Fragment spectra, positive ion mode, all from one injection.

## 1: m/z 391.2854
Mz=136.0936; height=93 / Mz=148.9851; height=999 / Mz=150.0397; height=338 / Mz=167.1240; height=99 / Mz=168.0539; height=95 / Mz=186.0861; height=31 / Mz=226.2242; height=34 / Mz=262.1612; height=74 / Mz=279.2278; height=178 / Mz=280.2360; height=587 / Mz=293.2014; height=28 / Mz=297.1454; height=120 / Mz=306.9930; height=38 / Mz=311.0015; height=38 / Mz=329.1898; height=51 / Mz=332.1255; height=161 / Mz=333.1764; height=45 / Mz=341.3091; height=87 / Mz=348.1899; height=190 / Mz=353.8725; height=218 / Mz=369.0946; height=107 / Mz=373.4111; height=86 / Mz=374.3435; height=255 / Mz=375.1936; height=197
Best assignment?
Tentative composition C24H39O4+. A better scan would help confirm this. Much of the strong signal is not assigned to this ion. RT 113 s.

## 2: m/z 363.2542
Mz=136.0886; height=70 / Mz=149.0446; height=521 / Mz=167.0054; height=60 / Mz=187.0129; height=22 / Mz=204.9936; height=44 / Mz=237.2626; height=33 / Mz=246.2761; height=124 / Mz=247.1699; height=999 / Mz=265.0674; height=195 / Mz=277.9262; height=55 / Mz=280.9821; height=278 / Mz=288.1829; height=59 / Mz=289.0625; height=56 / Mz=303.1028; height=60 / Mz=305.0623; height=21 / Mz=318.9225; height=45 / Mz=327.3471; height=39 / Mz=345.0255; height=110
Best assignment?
Tentative composition C22H35O4+. A better scan would help confirm this. Much of the strong signal is not assigned to this ion. RT 115 s.

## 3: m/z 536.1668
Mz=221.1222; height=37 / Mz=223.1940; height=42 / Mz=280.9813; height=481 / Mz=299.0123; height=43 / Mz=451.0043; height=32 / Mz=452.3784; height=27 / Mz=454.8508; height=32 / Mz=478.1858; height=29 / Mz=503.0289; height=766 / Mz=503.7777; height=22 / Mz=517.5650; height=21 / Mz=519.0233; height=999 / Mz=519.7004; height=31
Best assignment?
Reads as siloxane background ion. A better scan would help confirm this. (p = 0.93). RT 116 s.

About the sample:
Sample origin: Homo sapiens
MS platform: LTQ Orbitrap Velos
Preparation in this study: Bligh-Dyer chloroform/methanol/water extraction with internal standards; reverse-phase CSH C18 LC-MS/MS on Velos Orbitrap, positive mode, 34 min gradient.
This injection: time: 48 h; treatment: viral protein N plasmid; material: cells; strain: HEK293T
Dataset: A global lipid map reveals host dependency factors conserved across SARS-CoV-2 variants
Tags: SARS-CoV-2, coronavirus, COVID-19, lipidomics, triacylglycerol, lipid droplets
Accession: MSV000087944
